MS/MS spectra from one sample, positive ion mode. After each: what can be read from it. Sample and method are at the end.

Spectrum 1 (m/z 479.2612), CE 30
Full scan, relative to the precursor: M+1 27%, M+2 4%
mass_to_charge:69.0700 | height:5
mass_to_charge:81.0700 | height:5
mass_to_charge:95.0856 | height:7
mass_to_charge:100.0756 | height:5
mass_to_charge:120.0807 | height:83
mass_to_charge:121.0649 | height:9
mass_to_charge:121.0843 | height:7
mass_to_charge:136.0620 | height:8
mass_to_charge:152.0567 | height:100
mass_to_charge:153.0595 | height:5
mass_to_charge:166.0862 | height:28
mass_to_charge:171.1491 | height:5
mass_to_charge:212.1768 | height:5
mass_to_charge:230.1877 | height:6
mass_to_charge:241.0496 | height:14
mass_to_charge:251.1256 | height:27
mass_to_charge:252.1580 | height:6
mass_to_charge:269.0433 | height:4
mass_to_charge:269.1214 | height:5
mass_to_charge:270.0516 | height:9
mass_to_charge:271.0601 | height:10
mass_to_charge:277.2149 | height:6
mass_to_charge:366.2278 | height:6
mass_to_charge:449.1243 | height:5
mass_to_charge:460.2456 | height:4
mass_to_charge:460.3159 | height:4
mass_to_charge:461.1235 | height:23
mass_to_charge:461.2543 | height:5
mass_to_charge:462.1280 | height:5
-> By mass alone: 136.0620 C5H6N5+, 121.0649 C8H9O+, 120.0807 C8H10N+, 95.0856 C7H11+, 81.0700 C6H9+. Often a marker: 120.0807 (phenylalanine immonium); isomers are possible. Candidate ion formulas, none certain: C22H35N6O6+ (79% of fragment height). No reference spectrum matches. Elutes at 210 s.

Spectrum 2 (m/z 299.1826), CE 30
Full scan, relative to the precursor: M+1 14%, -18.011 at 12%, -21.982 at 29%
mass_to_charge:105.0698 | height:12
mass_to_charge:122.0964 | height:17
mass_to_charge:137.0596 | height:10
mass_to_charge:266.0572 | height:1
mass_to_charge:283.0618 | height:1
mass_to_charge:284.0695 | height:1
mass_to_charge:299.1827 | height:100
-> Ion formula probably C14H28NaO5+. Another ion of the same compound would help confirm this. Estimated probability 0.85. Elutes at 211 s.
Annotated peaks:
299.1827 C14H28NaO5+ precursor
137.0596 C8H9O2+
105.0698 C8H9+

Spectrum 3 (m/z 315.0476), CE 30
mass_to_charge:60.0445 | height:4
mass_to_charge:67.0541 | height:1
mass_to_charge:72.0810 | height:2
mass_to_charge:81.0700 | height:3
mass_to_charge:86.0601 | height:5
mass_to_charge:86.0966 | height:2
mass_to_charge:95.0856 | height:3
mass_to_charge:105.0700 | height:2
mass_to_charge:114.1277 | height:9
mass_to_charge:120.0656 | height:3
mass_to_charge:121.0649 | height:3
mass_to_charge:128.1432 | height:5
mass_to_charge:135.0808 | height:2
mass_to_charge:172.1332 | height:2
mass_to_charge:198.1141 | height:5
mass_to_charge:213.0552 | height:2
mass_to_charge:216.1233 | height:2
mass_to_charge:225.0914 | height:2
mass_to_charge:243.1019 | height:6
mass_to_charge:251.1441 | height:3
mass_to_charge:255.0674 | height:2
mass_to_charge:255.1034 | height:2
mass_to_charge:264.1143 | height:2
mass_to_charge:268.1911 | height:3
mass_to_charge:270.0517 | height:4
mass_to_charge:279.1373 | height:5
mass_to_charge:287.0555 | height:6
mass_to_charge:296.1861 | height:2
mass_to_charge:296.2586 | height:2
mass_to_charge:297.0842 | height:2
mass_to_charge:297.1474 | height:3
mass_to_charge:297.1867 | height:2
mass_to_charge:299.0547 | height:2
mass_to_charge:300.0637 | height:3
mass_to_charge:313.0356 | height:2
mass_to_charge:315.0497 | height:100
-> By mass alone: 121.0649 C8H9O+, 120.0656 C4H10NO3+, 114.1277 C7H16N+, 105.0700 C8H9+, 95.0856 C7H11+, 86.0966 C5H12N+, 86.0601 C4H8NO+, 81.0700 C6H9+, 72.0810 C4H10N+, 67.0541 C5H7+, 60.0445 C2H6NO+. Often a marker: 86.0966 (leucine or isoleucine immonium); isomers are possible. No formula scored well. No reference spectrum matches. Elutes at 211 s.

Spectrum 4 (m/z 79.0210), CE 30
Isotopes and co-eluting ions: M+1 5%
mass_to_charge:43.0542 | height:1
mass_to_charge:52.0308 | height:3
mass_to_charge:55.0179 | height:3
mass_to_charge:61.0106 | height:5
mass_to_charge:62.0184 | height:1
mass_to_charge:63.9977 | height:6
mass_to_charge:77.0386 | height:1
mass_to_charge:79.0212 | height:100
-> Likely Dimethyl sulfoxide, C[S+](C)[O-] (C2H6OS, [M+H]+). Estimated probability 0.84. Elutes at 211 s.
Structure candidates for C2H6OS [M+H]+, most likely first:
Dimethyl sulfoxide, C[S+](C)[O-]: 0.84
2-Mercaptoethanol, OCCS: 0.09
none of these: 0.07
Annotated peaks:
79.0212 C2H7OS+ precursor
61.0106 C2H5S+ (H2O lost)

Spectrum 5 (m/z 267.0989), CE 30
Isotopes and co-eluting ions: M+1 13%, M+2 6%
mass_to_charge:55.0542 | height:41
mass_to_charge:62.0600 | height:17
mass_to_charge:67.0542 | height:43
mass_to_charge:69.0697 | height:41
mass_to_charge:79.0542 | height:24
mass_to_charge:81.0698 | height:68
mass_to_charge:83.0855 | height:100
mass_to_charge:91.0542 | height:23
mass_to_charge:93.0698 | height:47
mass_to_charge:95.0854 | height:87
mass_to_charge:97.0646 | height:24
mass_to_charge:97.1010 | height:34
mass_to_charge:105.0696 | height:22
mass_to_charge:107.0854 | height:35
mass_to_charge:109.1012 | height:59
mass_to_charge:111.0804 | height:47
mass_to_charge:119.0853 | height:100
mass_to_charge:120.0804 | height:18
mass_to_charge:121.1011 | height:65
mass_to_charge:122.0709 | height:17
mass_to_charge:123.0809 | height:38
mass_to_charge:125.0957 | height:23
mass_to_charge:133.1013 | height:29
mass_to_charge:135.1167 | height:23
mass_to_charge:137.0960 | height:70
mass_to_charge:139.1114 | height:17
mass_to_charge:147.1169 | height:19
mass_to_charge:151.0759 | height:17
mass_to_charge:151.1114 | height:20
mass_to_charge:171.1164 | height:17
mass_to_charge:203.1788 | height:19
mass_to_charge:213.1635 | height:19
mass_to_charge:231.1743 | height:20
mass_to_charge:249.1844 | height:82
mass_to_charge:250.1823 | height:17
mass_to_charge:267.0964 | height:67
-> By mass alone: 171.1164 C13H15+, 151.0759 C9H11O2+, 147.1169 C11H15+, 137.0960 C9H13O+, 133.1013 C10H13+, 123.0809 C8H11O+, 122.0709 C6H8N3+, 121.1011 C9H13+, 120.0804 C8H10N+, 119.0853 C9H11+, 111.0804 C7H11O+, 109.1012 C8H13+, 107.0854 C8H11+, 105.0696 C8H9+, 97.1010 C7H13+, 97.0646 C6H9O+, 95.0854 C7H11+, 93.0698 C7H9+, 91.0542 C7H7+, 83.0855 C6H11+, 81.0698 C6H9+, 79.0542 C6H7+, 69.0697 C5H9+, 67.0542 C5H7+, 62.0600 C2H8NO+, 55.0542 C4H7+. Often a marker: 120.0804 (phenylalanine immonium), 91.0542 (benzyl or tropylium); isomers are possible. No formula scored well. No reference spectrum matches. Elutes at 211 s.

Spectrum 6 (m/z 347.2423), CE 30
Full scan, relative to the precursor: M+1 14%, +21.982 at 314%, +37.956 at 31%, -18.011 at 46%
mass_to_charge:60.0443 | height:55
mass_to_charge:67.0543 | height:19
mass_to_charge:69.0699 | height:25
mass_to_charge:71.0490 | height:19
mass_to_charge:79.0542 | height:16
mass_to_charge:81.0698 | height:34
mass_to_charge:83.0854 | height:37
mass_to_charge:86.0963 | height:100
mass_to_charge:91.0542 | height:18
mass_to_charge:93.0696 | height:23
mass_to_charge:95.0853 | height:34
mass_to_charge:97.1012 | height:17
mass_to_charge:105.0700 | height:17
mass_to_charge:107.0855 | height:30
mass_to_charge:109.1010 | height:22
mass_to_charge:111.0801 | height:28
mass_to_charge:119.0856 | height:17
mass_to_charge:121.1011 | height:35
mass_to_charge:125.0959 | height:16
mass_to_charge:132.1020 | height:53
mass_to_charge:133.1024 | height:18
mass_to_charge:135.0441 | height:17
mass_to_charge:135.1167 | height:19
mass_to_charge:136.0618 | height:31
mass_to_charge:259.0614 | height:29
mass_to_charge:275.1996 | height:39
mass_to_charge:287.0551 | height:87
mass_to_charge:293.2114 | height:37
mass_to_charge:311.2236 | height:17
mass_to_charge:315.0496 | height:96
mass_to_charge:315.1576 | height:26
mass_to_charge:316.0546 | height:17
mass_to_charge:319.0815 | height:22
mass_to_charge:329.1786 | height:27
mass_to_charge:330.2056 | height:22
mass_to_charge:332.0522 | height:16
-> Losses from the precursor: 3 H2O to 293.2114. By mass alone: 136.0618 C5H6N5+, 135.1167 C10H15+, 132.1020 C6H14NO2+, 125.0959 C8H13O+, 121.1011 C9H13+, 119.0856 C9H11+, 109.1010 C8H13+, 107.0855 C8H11+, 105.0700 C8H9+, 97.1012 C7H13+, 95.0853 C7H11+, 93.0696 C7H9+, 91.0542 C7H7+, 86.0963 C5H12N+, 83.0854 C6H11+, 81.0698 C6H9+, 79.0542 C6H7+, 71.0490 C4H7O+, 69.0699 C5H9+, 67.0543 C5H7+, 60.0443 C2H6NO+. Often a marker: 136.0618 (protonated adenine), 91.0542 (benzyl or tropylium), 86.0963 (leucine or isoleucine immonium); isomers are possible. No formula scored well. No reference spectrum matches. Elutes at 212 s.

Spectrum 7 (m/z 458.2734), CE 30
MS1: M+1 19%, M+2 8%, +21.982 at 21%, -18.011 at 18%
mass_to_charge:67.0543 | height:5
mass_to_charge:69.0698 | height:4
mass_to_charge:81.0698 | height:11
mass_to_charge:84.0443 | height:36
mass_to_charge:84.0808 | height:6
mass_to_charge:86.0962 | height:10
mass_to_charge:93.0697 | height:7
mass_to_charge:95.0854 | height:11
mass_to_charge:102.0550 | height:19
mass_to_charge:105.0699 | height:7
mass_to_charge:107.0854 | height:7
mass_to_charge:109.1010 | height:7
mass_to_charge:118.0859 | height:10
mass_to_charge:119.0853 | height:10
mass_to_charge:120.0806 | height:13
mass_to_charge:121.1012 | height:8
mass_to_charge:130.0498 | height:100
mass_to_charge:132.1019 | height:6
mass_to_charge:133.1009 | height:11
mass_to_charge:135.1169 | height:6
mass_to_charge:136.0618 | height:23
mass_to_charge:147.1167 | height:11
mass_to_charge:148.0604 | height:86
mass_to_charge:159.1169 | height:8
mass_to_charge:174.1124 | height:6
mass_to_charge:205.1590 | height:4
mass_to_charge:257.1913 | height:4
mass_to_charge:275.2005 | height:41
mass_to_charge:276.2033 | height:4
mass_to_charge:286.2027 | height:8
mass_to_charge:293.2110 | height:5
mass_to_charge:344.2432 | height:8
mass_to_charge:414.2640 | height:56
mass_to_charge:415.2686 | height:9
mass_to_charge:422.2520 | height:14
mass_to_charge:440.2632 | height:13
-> Ion formula probably C23H40NO8+. Estimated probability 0.53. Elutes at 213 s.
Annotated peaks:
440.2632 C23H38NO7+ (H2O lost)
422.2520 C23H36NO6+ (2 H2O lost)
344.2432 C18H34NO5+
293.2110 C18H29O3+
275.2005 C18H27O2+
205.1590 C14H21O+
174.1124 C8H16NO3+
159.1169 C12H15+
148.0604 C5H10NO4+
147.1167 C11H15+
135.1169 C10H15+
133.1009 C10H13+
132.1019 C6H14NO2+
130.0498 C5H8NO3+
121.1012 C9H13+
120.0806 C8H10N+
119.0853 C9H11+
118.0859 C5H12NO2+
109.1010 C8H13+
107.0854 C8H11+
105.0699 C8H9+
102.0550 C4H8NO2+
95.0854 C7H11+
93.0697 C7H9+
86.0962 C5H12N+
84.0808 C5H10N+
84.0443 C4H6NO+
81.0698 C6H9+
69.0698 C5H9+
67.0543 C5H7+

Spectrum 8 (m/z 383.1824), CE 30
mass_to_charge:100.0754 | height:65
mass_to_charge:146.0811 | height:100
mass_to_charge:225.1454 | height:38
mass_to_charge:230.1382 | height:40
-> The ion is C18H32KO6+. Another ion of the same compound would help confirm this. The spectrum may be mixed. Elutes at 213 s.

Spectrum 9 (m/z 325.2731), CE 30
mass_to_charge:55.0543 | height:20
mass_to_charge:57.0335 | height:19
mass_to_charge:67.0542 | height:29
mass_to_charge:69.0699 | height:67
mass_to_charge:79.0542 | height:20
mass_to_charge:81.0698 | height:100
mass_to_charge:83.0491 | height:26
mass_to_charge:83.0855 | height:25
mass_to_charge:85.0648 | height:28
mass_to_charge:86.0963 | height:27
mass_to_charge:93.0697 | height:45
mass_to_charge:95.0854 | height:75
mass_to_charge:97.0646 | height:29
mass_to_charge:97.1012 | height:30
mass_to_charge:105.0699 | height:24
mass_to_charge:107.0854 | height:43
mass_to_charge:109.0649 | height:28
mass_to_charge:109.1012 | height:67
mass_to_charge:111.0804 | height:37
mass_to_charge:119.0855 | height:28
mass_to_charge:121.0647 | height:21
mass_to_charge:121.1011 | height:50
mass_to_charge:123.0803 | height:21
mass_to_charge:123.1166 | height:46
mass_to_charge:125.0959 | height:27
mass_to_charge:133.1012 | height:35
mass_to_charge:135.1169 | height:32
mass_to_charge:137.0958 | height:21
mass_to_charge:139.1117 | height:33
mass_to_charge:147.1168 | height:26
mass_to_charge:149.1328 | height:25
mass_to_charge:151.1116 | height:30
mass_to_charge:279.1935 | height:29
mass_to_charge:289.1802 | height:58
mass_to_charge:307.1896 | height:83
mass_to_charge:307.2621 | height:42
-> Losses from the precursor: H2O to 307.2621. By mass alone: 151.1116 C10H15O+, 149.1328 C11H17+, 139.1117 C9H15O+, 135.1169 C10H15+, 125.0959 C8H13O+, 123.1166 C9H15+, 123.0803 C8H11O+, 121.1011 C9H13+, 121.0647 C8H9O+, 119.0855 C9H11+, 111.0804 C7H11O+, 109.1012 C8H13+, 109.0649 C7H9O+, 107.0854 C8H11+, 105.0699 C8H9+, 97.1012 C7H13+, 97.0646 C6H9O+, 95.0854 C7H11+, 93.0697 C7H9+, 86.0963 C5H12N+, 85.0648 C5H9O+, 83.0855 C6H11+, 83.0491 C5H7O+, 81.0698 C6H9+, 79.0542 C6H7+, 69.0699 C5H9+, 67.0542 C5H7+, 57.0335 C3H5O+, 55.0543 C4H7+. Often a marker: 86.0963 (leucine or isoleucine immonium); isomers are possible. No formula scored well. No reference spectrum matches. The spectrum may be mixed. Elutes at 213 s.

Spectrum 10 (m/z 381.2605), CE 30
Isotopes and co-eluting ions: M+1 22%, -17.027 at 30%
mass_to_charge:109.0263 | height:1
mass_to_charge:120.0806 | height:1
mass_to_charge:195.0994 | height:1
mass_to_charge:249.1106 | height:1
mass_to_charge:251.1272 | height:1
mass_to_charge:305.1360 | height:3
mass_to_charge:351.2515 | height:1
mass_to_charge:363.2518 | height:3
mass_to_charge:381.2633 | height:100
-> Losses from the precursor: CH2O to 351.2515. By mass alone: 120.0806 C8H10N+. Often a marker: 120.0806 (phenylalanine immonium); isomers are possible. No formula scored well. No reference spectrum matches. Elutes at 213 s.

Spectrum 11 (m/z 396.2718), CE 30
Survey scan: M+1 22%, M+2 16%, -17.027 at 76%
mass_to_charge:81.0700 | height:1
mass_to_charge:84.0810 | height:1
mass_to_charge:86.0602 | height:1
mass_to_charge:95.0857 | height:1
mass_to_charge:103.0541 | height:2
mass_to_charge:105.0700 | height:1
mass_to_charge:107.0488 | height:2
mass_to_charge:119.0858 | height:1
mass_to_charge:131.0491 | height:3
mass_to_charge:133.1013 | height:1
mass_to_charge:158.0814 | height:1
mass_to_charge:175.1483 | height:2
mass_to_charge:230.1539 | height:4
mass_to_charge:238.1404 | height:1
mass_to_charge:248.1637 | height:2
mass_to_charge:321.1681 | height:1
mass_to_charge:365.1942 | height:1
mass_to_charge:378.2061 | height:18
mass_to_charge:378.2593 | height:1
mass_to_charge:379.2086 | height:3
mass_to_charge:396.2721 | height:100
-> By mass alone: 103.0541 C8H7+, 86.0602 C4H8NO+. No formula scored well. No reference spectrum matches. Elutes at 213 s.

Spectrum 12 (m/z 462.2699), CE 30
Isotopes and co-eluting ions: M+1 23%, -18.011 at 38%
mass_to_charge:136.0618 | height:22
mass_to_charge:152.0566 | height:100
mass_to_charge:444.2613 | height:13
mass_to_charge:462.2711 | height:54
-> By mass alone: 136.0618 C5H6N5+. Often a marker: 136.0618 (protonated adenine); isomers are possible. Candidate ion formulas, none certain: C23H36N5O5+ (91% of fragment height). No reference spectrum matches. Elutes at 214 s.

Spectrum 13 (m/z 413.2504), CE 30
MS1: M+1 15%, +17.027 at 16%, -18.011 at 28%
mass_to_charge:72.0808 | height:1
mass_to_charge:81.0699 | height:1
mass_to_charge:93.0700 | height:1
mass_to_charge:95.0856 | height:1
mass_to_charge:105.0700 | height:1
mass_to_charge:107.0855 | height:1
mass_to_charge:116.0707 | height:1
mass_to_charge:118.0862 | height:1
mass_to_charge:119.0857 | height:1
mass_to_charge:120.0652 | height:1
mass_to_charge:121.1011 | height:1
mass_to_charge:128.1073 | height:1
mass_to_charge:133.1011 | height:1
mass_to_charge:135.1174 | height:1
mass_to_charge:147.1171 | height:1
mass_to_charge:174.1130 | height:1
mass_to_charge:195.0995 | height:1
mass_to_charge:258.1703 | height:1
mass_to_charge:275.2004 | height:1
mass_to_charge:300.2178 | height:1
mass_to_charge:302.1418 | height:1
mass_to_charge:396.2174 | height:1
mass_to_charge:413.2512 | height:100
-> Ion formula probably C20H38NaO7+. Another ion of the same compound would help confirm this. Elutes at 215 s.

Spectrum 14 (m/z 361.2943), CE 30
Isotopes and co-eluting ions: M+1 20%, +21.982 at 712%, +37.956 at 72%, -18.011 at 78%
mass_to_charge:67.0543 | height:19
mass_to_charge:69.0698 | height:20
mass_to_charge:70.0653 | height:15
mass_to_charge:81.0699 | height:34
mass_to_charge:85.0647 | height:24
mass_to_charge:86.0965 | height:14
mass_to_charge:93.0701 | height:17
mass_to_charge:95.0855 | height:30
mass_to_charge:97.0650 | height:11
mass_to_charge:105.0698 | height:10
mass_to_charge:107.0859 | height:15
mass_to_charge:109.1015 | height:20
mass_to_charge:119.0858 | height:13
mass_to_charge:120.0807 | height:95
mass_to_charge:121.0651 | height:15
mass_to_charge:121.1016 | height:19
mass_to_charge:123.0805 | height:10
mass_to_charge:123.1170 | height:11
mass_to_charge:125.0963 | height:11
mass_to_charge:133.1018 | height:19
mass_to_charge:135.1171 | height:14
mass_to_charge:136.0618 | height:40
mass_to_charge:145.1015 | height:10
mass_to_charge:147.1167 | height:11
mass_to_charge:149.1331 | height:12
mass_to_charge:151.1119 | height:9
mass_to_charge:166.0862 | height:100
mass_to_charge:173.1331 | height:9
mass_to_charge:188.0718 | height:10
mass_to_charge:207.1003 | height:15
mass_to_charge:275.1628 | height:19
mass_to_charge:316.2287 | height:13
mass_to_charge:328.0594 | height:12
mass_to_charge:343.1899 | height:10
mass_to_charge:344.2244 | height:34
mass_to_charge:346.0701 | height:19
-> By mass alone: 173.1331 C13H17+, 151.1119 C10H15O+, 149.1331 C11H17+, 147.1167 C11H15+, 145.1015 C11H13+, 136.0618 C5H6N5+, 135.1171 C10H15+, 133.1018 C10H13+, 125.0963 C8H13O+, 123.1170 C9H15+, 123.0805 C8H11O+, 121.1016 C9H13+, 121.0651 C8H9O+, 120.0807 C8H10N+, 119.0858 C9H11+, 109.1015 C8H13+, 107.0859 C8H11+, 105.0698 C8H9+, 97.0650 C6H9O+, 95.0855 C7H11+, 93.0701 C7H9+, 86.0965 C5H12N+, 85.0647 C5H9O+, 81.0699 C6H9+, 70.0653 C4H8N+, 69.0698 C5H9+, 67.0543 C5H7+. Often a marker: 136.0618 (protonated adenine), 120.0807 (phenylalanine immonium); isomers are possible. No formula scored well. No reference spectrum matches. Elutes at 215 s.

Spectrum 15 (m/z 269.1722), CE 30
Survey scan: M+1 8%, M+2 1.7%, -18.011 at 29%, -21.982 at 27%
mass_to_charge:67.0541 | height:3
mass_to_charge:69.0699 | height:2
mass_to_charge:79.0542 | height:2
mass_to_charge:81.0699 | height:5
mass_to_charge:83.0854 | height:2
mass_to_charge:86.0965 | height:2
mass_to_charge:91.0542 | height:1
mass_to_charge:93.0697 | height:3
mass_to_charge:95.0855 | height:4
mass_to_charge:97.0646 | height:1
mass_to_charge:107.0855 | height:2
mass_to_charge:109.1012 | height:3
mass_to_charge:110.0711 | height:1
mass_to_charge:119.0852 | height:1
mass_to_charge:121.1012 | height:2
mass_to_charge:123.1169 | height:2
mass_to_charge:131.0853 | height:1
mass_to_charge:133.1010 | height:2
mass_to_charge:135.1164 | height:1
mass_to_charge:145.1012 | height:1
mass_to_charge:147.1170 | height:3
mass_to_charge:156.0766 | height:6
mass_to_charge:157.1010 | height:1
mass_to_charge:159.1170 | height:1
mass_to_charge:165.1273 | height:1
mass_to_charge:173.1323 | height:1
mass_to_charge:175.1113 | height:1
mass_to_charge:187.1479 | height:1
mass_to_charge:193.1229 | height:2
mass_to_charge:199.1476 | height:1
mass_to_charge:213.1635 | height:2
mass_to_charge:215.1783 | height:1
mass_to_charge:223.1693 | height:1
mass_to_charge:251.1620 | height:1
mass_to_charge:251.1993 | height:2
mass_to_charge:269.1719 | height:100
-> Losses from the precursor: H2O to 251.1620. Candidate ion formulas, none certain: C11H21N6O2+ (84% of fragment height). If C11H21N6O2+: peaks explained: 251.1620 C11H19N6O+, 156.0766 C6H10N3O2+, 110.0711 C5H8N3+, 97.0646 C6H9O+, 95.0855 C7H11+, 93.0697 C7H9+, 91.0542 C7H7+, 86.0965 C5H12N+, 83.0854 C6H11+, 81.0699 C6H9+, 79.0542 C6H7+, 69.0699 C5H9+, 67.0541 C5H7+. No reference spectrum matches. Elutes at 216 s.

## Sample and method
Sample origin: Medicago sativa (alfalfa silage)
Acquired on: Thermo Orbitrap Exploris 120
Study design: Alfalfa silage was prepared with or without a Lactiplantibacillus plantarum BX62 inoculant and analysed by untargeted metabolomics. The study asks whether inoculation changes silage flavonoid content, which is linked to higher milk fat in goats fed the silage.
This injection: material: alfalfa silage; treatment: no inoculation (water spray control); method: positive mode; sample source: CK Silage; factor: No inoculation
Data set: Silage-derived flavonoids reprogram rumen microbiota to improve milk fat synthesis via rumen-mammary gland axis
